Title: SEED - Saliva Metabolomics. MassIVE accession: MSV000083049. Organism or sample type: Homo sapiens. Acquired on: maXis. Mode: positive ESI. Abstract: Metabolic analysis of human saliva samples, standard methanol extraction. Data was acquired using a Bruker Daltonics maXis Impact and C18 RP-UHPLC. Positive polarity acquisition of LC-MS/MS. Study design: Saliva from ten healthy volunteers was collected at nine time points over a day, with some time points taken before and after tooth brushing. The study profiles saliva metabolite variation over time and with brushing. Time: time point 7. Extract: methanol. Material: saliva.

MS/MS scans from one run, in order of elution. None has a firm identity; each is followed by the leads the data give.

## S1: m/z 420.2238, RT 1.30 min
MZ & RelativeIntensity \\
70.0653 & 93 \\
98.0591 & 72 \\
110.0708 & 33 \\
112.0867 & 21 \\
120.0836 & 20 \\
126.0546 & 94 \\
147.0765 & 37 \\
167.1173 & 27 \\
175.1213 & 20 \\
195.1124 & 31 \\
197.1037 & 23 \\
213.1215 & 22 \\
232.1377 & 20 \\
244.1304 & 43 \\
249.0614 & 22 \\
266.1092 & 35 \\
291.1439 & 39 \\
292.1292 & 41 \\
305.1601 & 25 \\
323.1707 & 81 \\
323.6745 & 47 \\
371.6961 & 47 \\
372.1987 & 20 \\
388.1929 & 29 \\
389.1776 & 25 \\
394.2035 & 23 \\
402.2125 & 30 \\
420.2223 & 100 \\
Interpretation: Losses from the precursor: H2O to 402.2125. Low-mass fragments fit 147.0765 C5H11N2O3+, 112.0867 C5H10N3+, 110.0708 C5H8N3+, 70.0653 C4H8N+. No confident formula. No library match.

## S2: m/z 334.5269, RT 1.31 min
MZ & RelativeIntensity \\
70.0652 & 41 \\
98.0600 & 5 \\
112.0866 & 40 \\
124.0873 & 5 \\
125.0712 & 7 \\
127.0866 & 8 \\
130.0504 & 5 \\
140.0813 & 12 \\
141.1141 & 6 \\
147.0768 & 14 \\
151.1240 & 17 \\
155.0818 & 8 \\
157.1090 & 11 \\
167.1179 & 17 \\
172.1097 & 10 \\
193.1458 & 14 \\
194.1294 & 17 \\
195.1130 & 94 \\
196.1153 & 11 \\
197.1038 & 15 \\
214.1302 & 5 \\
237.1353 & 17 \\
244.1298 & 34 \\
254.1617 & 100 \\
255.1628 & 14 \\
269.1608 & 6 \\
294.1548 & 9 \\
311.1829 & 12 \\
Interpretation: Low-mass fragments fit 125.0712 C6H9N2O+, 112.0866 C5H10N3+, 70.0652 C4H8N+. No confident formula. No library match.

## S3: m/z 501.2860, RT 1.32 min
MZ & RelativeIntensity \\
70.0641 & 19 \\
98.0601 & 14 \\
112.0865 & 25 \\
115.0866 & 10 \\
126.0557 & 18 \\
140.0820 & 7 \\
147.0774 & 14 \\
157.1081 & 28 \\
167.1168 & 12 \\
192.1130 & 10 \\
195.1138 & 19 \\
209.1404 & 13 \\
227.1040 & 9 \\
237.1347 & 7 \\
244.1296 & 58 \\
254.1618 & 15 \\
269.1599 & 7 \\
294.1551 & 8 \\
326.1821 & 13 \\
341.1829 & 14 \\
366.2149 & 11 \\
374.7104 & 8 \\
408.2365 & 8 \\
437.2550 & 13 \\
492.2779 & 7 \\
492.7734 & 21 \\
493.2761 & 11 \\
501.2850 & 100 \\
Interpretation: Low-mass fragments fit 157.1081 C6H13N4O+, 126.0557 C6H8NO2+, 115.0866 C5H11N2O+, 112.0865 C5H10N3+. No confident formula. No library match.

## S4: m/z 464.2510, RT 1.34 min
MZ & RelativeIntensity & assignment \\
70.0653 & 8 & C4H8N+ \\
98.0585 & 2 &  \\
116.0713 & 4 &  \\
126.0546 & 7 & C6H8NO2+ \\
127.0867 & 54 & C6H11N2O+ \\
128.0902 & 5 &  \\
155.0818 & 100 &  \\
156.0853 & 9 &  \\
167.1176 & 4 &  \\
195.1130 & 10 & C10H15N2O2+ \\
196.1164 & 2 &  \\
213.1241 & 50 & C10H17N2O3+ \\
214.1271 & 6 &  \\
215.1302 & 1 &  \\
224.1411 & 4 &  \\
252.1352 & 23 & C12H18N3O3+ \\
253.1366 & 4 &  \\
288.1133 & 3 &  \\
310.1765 & 44 & C15H24N3O4+ \\
311.1793 & 10 &  \\
332.1357 & 1 &  \\
349.1880 & 7 & C17H25N4O4+ \\
350.1907 & 2 &  \\
403.1663 & 1 &  \\
407.2277 & 2 &  \\
444.6808 & 2 &  \\
458.6795 & 2 &  \\
464.2508 & 3 & precursor \\
Interpretation: [M+H]+ of C22H33N5O6; probably NCC(=O)N1CCCC1C(=O)N1CCCC1C(=O)N1CCCC1C(=O)N1CCCC1C(=O)O or a near isomer. Class: Polypeptides.
Ranked candidates for C22H33N5O6 [M+H]+: NCC(=O)N1CCCC1C(=O)N1CCCC1C(=O)N1CCCC1C(=O)N1CCCC1C(=O)O 74%; not listed 26%

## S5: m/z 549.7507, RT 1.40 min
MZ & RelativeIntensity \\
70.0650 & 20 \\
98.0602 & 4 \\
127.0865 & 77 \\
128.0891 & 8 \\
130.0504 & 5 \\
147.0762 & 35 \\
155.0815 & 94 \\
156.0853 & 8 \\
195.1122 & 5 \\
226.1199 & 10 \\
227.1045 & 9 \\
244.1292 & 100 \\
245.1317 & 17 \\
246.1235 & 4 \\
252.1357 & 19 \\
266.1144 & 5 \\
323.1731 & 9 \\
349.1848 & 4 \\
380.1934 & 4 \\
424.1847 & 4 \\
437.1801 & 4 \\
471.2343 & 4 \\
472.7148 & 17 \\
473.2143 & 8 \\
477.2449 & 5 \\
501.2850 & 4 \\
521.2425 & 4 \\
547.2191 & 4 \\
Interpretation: Low-mass fragments fit 147.0762 C5H11N2O3+, 130.0504 C5H8NO3+, 70.0650 C4H8N+. No confident formula. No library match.

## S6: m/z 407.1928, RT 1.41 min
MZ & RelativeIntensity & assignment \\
70.0651 & 8 & C4H8N+ \\
84.0448 & 2 &  \\
98.0597 & 6 & C5H8NO+ \\
116.0706 & 8 & C5H10NO2+ \\
119.0490 & 5 & C8H7O+ \\
126.0544 & 7 & C6H8NO2+ \\
129.1016 & 11 & C6H13N2O+ \\
136.0758 & 100 & C8H10NO+ \\
137.0790 & 9 &  \\
147.0442 & 4 & C9H7O2+ \\
147.0762 & 4 &  \\
155.0823 & 2 &  \\
164.0715 & 3 &  \\
167.1180 & 3 &  \\
181.0969 & 28 & C9H13N2O2+ \\
182.1011 & 3 &  \\
186.1244 & 6 & C8H16N3O2+ \\
195.1148 & 4 &  \\
202.0866 & 6 & C12H12NO2+ \\
226.1195 & 6 & C10H16N3O3+ \\
227.1036 & 6 & C10H15N2O4+ \\
244.1293 & 13 & C10H18N3O4+ \\
258.0773 & 6 & C14H12NO4+ \\
275.1045 & 3 &  \\
283.1773 & 8 & C13H23N4O3+ \\
292.1295 & 4 &  \\
312.1811 & 4 &  \\
380.2301 & 6 &  \\
Interpretation: [M+H]+ of C19H26N4O6; a weak lead is Tyr-Gln-Pro, NC(=O)CCC(NC(=O)C(N)Cc1ccc(O)cc1)C(=O)N1CCCC1C(=O)O or something close to it. Class: Carboxylic acids and derivatives.
Ranked candidates for C19H26N4O6 [M+H]+: Tyr-Gln-Pro, NC(=O)CCC(NC(=O)C(N)Cc1ccc(O)cc1)C(=O)N1CCCC1C(=O)O 56%; not listed 44%

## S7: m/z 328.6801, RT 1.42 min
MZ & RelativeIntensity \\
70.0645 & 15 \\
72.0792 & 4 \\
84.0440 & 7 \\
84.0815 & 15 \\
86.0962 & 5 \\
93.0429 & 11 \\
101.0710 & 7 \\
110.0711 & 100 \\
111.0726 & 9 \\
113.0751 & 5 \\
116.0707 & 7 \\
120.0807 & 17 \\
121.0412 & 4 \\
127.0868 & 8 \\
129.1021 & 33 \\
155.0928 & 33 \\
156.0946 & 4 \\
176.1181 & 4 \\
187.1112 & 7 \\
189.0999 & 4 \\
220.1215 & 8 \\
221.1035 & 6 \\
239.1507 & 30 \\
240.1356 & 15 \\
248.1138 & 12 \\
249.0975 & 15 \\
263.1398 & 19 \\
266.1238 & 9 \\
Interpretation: Low-mass fragments fit 127.0868 C6H11N2O+, 120.0807 C8H10N+, 116.0707 C5H10NO2+, 110.0711 C5H8N3+, 101.0710 C4H9N2O+, 84.0815 C5H10N+, 84.0440 C4H6NO+, 70.0645 C4H8N+. No confident formula. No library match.

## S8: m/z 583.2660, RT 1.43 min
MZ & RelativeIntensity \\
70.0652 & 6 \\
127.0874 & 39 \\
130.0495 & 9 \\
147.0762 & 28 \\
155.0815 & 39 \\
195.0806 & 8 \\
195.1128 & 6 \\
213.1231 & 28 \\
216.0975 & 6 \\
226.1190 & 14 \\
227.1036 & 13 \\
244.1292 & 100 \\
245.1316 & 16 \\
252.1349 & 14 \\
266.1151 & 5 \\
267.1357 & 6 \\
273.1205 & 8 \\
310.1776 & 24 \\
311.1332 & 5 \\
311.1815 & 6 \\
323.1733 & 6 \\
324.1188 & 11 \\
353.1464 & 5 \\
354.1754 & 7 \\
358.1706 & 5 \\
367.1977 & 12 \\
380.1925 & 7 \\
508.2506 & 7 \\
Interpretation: Low-mass fragments fit 147.0762 C5H11N2O3+, 130.0495 C5H8NO3+, 127.0874 C6H11N2O+, 70.0652 C4H8N+. No confident formula. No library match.
